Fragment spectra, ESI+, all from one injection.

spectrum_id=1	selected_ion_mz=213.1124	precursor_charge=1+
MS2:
(55.055) 7 C4H7+ (loss of C7H10O4)
(67.055) 8 C5H7+ (loss of C6H10O4)
(69.070) 9 C5H9+ (loss of C6H8O4)
(73.065) 82 C4H9O+ (loss of C7H8O3)
(81.034) 9 C5H5O+ (loss of C6H12O3)
(81.070) 14 C6H9+ (loss of C5H8O4)
(83.086) 7 C6H11+ (loss of C5H6O4)
(88.076) 36
(93.070) 10 C7H9+ (loss of C4H8O4)
(95.049) 11 C6H7O+ (loss of C5H10O3)
(95.086) 22 C7H11+ (loss of C4H6O4)
(97.065) 26 C6H9O+ (loss of C5H8O3)
(100.112) 9
(109.029) 29 C6H5O2+ (loss of C5H12O2)
(109.101) 7 C8H13+ (loss of C3H4O4)
(113.060) 8 C6H9O2+ (loss of C5H8O2)
(121.102) 7 C9H13+ (loss of C2H4O4)
(123.081) 8 C8H11O+ (loss of C3H6O3)
(124.052) 13 C7H8O2+•
(125.060) 8 C7H9O2+ (loss of C4H8O2)
(135.117) 7 C10H15+ (loss of CH2O4)
(137.096) 8 C9H13O+ (loss of C2H4O3)
(139.039) 46 C7H7O3+ (loss of C4H10O)
(141.055) 100 C7H9O3+ (loss of C4H8O)
(142.058) 11
(161.133) 10
(179.143) 8
(213.113) 99 precursor
-> Ion C11H17O4+, likely [M+H]+ of C11H16O4; structure open. RT 306 s.

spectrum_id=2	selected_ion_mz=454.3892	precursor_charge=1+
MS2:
(69.070) 10 C5H9+
(81.070) 14 C6H9+
(83.086) 7 C6H11+
(93.070) 7 C7H9+
(95.086) 16 C7H11+
(107.086) 10 C8H11+
(109.101) 11 C8H13+
(121.102) 7 C9H13+
(123.117) 10 C9H15+
(135.117) 6 C10H15+
(145.101) 16 C11H13+
(149.133) 6 C11H17+
(159.117) 12 C12H15+
(173.133) 6 C13H17+
(199.149) 7 C15H19+
(201.165) 8 C15H21+
(213.164) 11 C16H21+
(215.180) 8 C16H23+
(227.180) 10 C17H23+
(241.195) 7 C18H25+
(253.195) 13
(255.211) 13
(313.274) 14 C19H37O3+ (loss of C8H15NO)
(365.321) 13 C27H41+ (loss of H11NO4)
(383.331) 100 C27H43O+ (loss of H9NO3)
(384.334) 37
(401.342) 26 C27H45O2+ (loss of 2 H2O + NH3)
(402.345) 11
-> Tentatively 5beta-cholestane-3alpha,7alpha,12alpha,26-tetrol, CC(CO)CCCC(C)C1CCC2C3C(O)CC4CC(O)CCC4(C)C3CC(O)C12C or a related isomer (C27H48O4, [M+NH4]+). RT 306 s.
Possible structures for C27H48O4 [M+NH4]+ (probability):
- 5beta-cholestane-3alpha,7alpha,12alpha,26-tetrol, CC(CO)CCCC(C)C1CCC2C3C(O)CC4CC(O)CCC4(C)C3CC(O)C12C, p=0.11
- none of these, p=0.89

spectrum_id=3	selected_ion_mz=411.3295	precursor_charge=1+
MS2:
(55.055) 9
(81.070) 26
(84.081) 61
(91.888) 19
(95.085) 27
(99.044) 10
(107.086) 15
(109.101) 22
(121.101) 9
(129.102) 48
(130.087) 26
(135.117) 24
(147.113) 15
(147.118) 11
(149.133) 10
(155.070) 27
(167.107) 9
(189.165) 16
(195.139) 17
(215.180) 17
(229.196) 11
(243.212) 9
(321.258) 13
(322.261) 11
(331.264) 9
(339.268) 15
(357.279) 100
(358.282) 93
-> The ion is C24H44NO4+. What was isolated is the M+1 isotope of that ion. RT 306 s.

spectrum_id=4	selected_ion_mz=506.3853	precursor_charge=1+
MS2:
(81.070) 8 C6H9+
(86.097) 85 C5H12N+
(87.100) 6
(95.086) 10 C7H11+
(107.086) 10 C8H11+
(109.101) 7 C8H13+
(119.086) 8 C9H11+
(121.102) 5 C9H13+
(132.102) 100 C6H14NO2+
(133.106) 6
(135.117) 12 C10H15+
(147.117) 10 C11H15+
(149.133) 7 C11H17+
(159.117) 6 C12H15+
(161.132) 9 C12H17+
(201.164) 5 C15H21+
(211.148) 10 C16H19+
(213.164) 5 C16H21+
(214.144) 8 C11H20NO3+
(215.179) 14 C16H23+
(225.164) 6 C17H21+
(229.159) 9 C16H21O+
(229.195) 6 C17H25+
(321.258) 20
(339.268) 22
(340.272) 7
(470.363) 38 C30H48NO3+ (loss of 2 H2O)
(471.366) 15
-> [M+H]+ of C30H51NO5; probably leucinodeoxycholic acid, CC(C)CC(NC(=O)CCC(C)C1CCC2C3CCC4CC(O)CCC4(C)C3CC(O)C12C)C(=O)O or a near isomer. Class: Steroids and steroid derivatives. RT 307 s.
Possible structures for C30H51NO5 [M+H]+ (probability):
- leucinodeoxycholic acid, CC(C)CC(NC(=O)CCC(C)C1CCC2C3CCC4CC(O)CCC4(C)C3CC(O)C12C)C(=O)O, p=0.74
- Ile-DCA, CCC(C)C(NC(=O)CCC(C)C1CCC2C3CCC4CC(O)CCC4(C)C3CC(O)C12C)C(=O)O, p=0.03
- none of these, p=0.23

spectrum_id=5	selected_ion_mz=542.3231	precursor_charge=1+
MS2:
(86.097) 15 C5H12N+
(104.107) 100 C5H14NO+
(146.982) 10
(184.074) 41 C5H15NO4P+
(483.247) 9
-> Likely the lipid LPC 20:5 (C28H48NO7P, [M+H]+). RT 307 s.

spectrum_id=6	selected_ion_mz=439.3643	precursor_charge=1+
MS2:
(57.070) 18 C4H9+
(59.050) 14 C3H7O+
(60.056) 10
(62.060) 29 C2H8NO+
(67.055) 13 C5H7+
(69.070) 17 C5H9+
(70.065) 50 C4H8N+
(81.070) 14 C6H9+
(83.086) 11 C6H11+
(90.977) 17
(95.086) 22 C7H11+
(97.101) 16 C7H13+
(109.101) 15 C8H13+
(112.087) 24 C5H10N3+
(114.103) 10 C5H12N3+
(115.087) 30 C5H11N2O+
(116.071) 39 C5H10NO2+
(121.101) 11 C9H13+
(155.010) 11
(155.071) 20 C8H11O3+
(158.093) 81 C6H12N3O2+
(158.964) 12
(175.119) 33 C6H15N4O2+
(268.264) 13 C17H34NO+ (loss of C7H13N3O2)
(299.258) 99 C18H35O3+ (loss of C6H12N4)
(300.261) 10
(380.315) 12
(439.364) 100 precursor
-> Tentative composition C24H47N4O3+. This scan alone may not settle the call. RT 307 s.

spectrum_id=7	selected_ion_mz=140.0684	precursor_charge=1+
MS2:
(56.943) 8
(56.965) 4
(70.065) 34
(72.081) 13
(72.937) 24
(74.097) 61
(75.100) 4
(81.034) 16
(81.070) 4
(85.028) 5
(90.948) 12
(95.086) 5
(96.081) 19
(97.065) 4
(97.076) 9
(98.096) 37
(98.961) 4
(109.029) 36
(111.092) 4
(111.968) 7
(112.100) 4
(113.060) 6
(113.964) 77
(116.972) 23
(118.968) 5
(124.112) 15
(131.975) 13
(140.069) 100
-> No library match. No formula scored well. By mass alone: 72.081 C4H10N+, 70.065 C4H8N+. RT 309 s.

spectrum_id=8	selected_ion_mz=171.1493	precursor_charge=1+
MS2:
(55.055) 7 C4H7+ (loss of C5H12N2O)
(71.049) 8 C4H7O+ (loss of C5H12N2)
(72.045) 37 C3H6NO+ (loss of C6H13N)
(72.081) 6 C4H10N+ (loss of C5H9NO)
(83.086) 11 C6H11+ (loss of C3H8N2O)
(86.097) 7 C5H12N+ (loss of C4H7NO)
(88.953) 32
(89.071) 52 C3H9N2O+ (loss of C6H10)
(91.888) 9
(93.070) 7 C7H9+ (loss of C2H10N2O)
(100.112) 100 C6H14N+ (loss of C3H5NO)
(101.115) 8
(106.963) 7
(109.101) 7 C8H13+ (loss of CH6N2O)
(111.081) 13 C7H11O+ (loss of C2H8N2)
(113.060) 9
(113.108) 12 C6H13N2+ (loss of C3H6O)
(122.020) 11
(126.092) 8 C7H12NO+ (loss of C2H7N)
(130.966) 8
(132.004) 6
(137.097) 13
(142.147) 44
(148.027) 7
(148.977) 11
(150.014) 33
(154.123) 26 C9H16NO+ (loss of NH3)
(171.149) 64 precursor
-> Ion C9H19N2O+, likely [M+H]+ of C9H18N2O; structure open. RT 310 s.

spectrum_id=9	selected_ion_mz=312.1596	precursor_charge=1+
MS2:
(69.070) 24 C5H9+
(84.081) 8 C5H10N+ tetrahydropyridinium (piperidine type)
(86.097) 9 C5H12N+ (piece *N1CCCCC1)
(112.076) 93 C6H10NO+ (piece *C(=O)N1CCCCC1)
(113.079) 6
(131.050) 11 C9H7O+ (loss of C10H15NO2)
(141.070) 21 C11H9+ (loss of C8H13NO3)
(161.060) 5 C10H9O2+ (loss of C9H13NO)
(164.107) 10 C10H14NO+ (piece *C=CC=CC(=O)N1CCCCC1)
(169.065) 55 C12H9O+ (loss of C7H13NO2)
(170.068) 8
(197.060) 21 C13H9O2+ (loss of C6H13NO)
(199.076) 21 C13H11O2+ (piece *C=CC=CC=Cc1ccc2c(c1)OCO2)
(227.070) 100 C14H11O3+ (piece *C(=O)C=CC=CC=Cc1ccc2c(c1)OCO2)
(228.074) 17
(277.216) 5
(295.227) 4
(312.160) 20 precursor
-> [M+H]+ of C19H21NO3, probably Piperettine, O=C(C=CC=CC=Cc1ccc2c(c1)OCO2)N1CCCCC1. RT 311 s.
Possible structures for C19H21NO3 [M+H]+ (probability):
- Piperettine, O=C(C=CC=CC=Cc1ccc2c(c1)OCO2)N1CCCCC1, p=0.72
- none of these, p=0.28

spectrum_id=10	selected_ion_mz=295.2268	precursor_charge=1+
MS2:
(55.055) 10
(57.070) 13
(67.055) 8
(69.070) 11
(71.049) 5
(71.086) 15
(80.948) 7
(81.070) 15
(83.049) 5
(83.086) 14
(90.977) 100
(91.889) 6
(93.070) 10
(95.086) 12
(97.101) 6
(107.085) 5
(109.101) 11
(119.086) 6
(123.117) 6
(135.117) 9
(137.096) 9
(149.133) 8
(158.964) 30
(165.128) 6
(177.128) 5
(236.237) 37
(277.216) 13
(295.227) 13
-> The ion is C18H31O3+. Much of the strong signal is not assigned to this ion. RT 312 s.

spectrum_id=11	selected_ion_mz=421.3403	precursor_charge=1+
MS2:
(67.055) 5 C5H7+
(80.948) 7
(81.070) 6 C6H9+
(90.977) 13
(91.888) 7
(95.086) 8 C7H11+
(105.070) 4 C8H9+
(107.086) 5 C8H11+
(119.086) 4 C9H11+
(121.102) 5 C9H13+
(123.117) 4 C9H15+
(125.096) 5 C8H13O+
(126.053) 75 C4H9NNaO2+
(131.095) 4
(151.076) 5 C9H11O2+
(158.964) 7
(199.149) 5 C15H19+
(296.295) 28 C19H38NO+ (loss of C4H8NNaO2)
(297.299) 9
(318.277) 38 C19H37NNaO+ (loss of C4H9NO2)
(319.281) 11
(321.123) 4
(363.335) 43 C21H44N2NaO+ (loss of C2H2O2)
(363.372) 4
(364.339) 11
(368.445) 4
(419.220) 4
(421.340) 100 precursor
-> Tentatively pendecamaine, CCCCCCCCCCCCCCCC(=O)NCCC[N+](C)(C)CC(=O)[O-] or a related isomer (C23H46N2O3, [M+Na]+). RT 312 s.
Possible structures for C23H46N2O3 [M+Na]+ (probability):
- pendecamaine, CCCCCCCCCCCCCCCC(=O)NCCC[N+](C)(C)CC(=O)[O-], p=0.67
- none of these, p=0.33

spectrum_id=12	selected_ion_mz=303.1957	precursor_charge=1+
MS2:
(71.013) 18 C3H3O2+
(81.070) 18 C6H9+
(89.023) 36 C3H5O3+
(90.977) 100
(95.086) 16 C7H11+
(107.086) 9 C8H11+ (loss of C11H16O3)
(119.086) 11 C9H11+ (loss of C10H16O3)
(121.065) 9 C8H9O+ (loss of C11H18O2)
(121.101) 11 C9H13+ (loss of C10H14O3)
(133.101) 11 C10H13+ (loss of C9H14O3)
(143.086) 9 C11H11+ (loss of C8H16O3)
(145.102) 10 C11H13+ (loss of C8H14O3)
(157.101) 23 C12H13+ (loss of C7H14O3)
(159.117) 25 C12H15+ (loss of C7H12O3)
(173.133) 11 C13H17+ (loss of C6H10O3)
(180.102) 15
(199.149) 26 C15H19+ (loss of C4H8O3)
(201.165) 28 C15H21+ (loss of C4H6O3)
(215.180) 68 C16H23+ (loss of C3H4O3)
(225.164) 28 C17H21+ (loss of C2H6O3)
(226.167) 10
(239.180) 10 C18H23+ (loss of CH2O2 + H2O)
(243.174) 14 C17H23O+ (loss of C2H4O2)
(249.163) 22 C19H21+ (loss of 3 H2O)
(267.174) 20 C19H23O+ (loss of 2 H2O)
(285.186) 59 C19H25O2+ (loss of H2O)
(286.188) 17
(303.196) 29 precursor
-> Ion C19H27O3+, likely [M+H]+ of C19H26O3; structure open. RT 314 s.
Possible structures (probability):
- CC1C=C2C=CC(C)C(C=CC3CC(O)CC(=O)O3)C2CC1 as [M+H]+ (in silico), p=0.11
- Monacolin J, CC1C=C2C=CC(C)C(CCC3CC(O)CC(=O)O3)C2C(O)C1 as [M+H-H2O]+, p=0.04
- none of these, p=0.85

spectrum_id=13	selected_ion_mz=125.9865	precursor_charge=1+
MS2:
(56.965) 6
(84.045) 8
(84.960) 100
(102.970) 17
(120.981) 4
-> Reads as calcium adduct ion (CaC3H4NO2+). RT 315 s.

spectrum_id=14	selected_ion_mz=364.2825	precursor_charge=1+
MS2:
(57.034) 2 C3H5O+
(57.070) 3 C4H9+
(68.933) 3
(76.922) 3
(81.070) 3 C6H9+
(86.096) 4 C5H12N+
(90.977) 5
(95.085) 3 C7H11+
(109.101) 4 C8H13+
(132.867) 3
(161.133) 3 C12H17+
(165.091) 7 C10H13O2+ (loss of C10H26NNaO)
(177.928) 3
(203.760) 3
(225.025) 3
(346.024) 3
(364.282) 100 precursor
-> Tentatively the lipid NAE 18:1;O (C20H39NO3, [M+Na]+). This ion alone may not settle the call. RT 315 s.

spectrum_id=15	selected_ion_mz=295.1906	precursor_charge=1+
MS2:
(55.055) 6 C4H7+
(57.070) 6 C4H9+
(60.045) 7
(67.055) 7 C5H7+
(69.070) 9 C5H9+
(71.086) 10 C5H11+
(81.070) 16 C6H9+
(83.086) 9 C6H11+
(90.977) 95
(91.889) 7
(95.086) 13 C7H11+
(107.086) 8 C8H11+ (loss of C9H16O4)
(109.101) 15 C8H13+ (loss of C9H14O4)
(111.044) 11 C6H7O2+ (loss of C11H20O2)
(121.101) 8 C9H13+ (loss of C8H14O4)
(135.117) 10 C10H15+ (loss of C7H12O4)
(137.060) 100 C8H9O2+ (loss of C9H18O2)
(138.064) 8
(147.117) 5 C11H15+ (loss of C6H12O4)
(158.964) 36
(161.096) 6 C11H13O+ (loss of C6H14O3)
(161.133) 5 C12H17+ (loss of C5H10O4)
(179.107) 5 C11H15O2+ (loss of C6H12O2)
(231.174) 7 C16H23O+ (loss of CH2O2 + H2O)
(249.185) 7 C16H25O2+ (loss of CH2O2)
(277.180) 34 C17H25O3+ (loss of H2O)
(277.216) 12
(295.191) 8 precursor
-> Tentatively 6-Gingerol, CCCCCC(O)CC(=O)CCc1ccc(O)c(OC)c1 or a related isomer (C17H26O4, [M+H]+). RT 317 s.
Possible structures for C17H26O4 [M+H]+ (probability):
- 6-Gingerol, CCCCCC(O)CC(=O)CCc1ccc(O)c(OC)c1, p=0.27
- Nordihydrocapsiate, COc1cc(COC(=O)CCCCCC(C)C)ccc1O, p=0.04
- none of these, p=0.69

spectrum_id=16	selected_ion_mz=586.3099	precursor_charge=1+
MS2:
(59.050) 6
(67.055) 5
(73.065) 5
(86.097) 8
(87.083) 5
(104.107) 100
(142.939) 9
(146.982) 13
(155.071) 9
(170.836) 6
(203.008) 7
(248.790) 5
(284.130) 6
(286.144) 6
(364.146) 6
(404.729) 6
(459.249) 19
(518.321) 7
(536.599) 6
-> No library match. No formula scored well. By mass alone: 155.071 C8H11O3+, 104.107 C5H14NO+, 86.097 C5H12N+, 59.050 C3H7O+. RT 318 s.

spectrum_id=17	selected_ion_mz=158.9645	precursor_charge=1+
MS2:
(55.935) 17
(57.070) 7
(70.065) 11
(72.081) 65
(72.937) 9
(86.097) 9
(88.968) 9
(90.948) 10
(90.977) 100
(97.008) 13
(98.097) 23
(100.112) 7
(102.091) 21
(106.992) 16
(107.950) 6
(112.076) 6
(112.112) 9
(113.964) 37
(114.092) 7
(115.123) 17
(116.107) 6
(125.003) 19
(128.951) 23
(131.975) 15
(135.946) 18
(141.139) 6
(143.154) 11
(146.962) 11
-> Likely inorganic or metal-containing ion. This scan alone may not settle the call. RT 318 s.

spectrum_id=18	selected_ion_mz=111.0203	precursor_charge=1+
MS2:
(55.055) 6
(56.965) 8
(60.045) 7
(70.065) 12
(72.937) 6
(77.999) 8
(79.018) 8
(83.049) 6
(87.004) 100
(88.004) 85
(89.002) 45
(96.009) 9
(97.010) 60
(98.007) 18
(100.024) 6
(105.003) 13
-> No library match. No formula scored well. RT 318 s.

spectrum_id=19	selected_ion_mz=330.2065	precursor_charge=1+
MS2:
(70.065) 12 C4H8N+
(72.081) 52 C4H10N+
(74.097) 4 C4H12N+
(84.081) 6 C5H10N+
(98.060) 18 C5H8NO+
(135.044) 100 C8H7O2+ (loss of C12H21NO)
(136.048) 9
(161.060) 5 C10H9O2+ (loss of C10H19NO)
(208.170) 6 C13H22NO+ (loss of C7H6O2)
(229.123) 13 C15H17O2+ (loss of C5H11NO)
(330.207) 39 precursor
-> Tentatively Piperamide-C9:1, O=C(CCCCCCC=Cc1ccc2c(c1)OCO2)N1CCCC1 (C20H27NO3, [M+H]+). Class: Benzodioxoles. RT 319 s.
Possible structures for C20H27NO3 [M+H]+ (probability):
- Piperamide-C9:1, O=C(CCCCCCC=Cc1ccc2c(c1)OCO2)N1CCCC1, p=0.67
- none of these, p=0.33

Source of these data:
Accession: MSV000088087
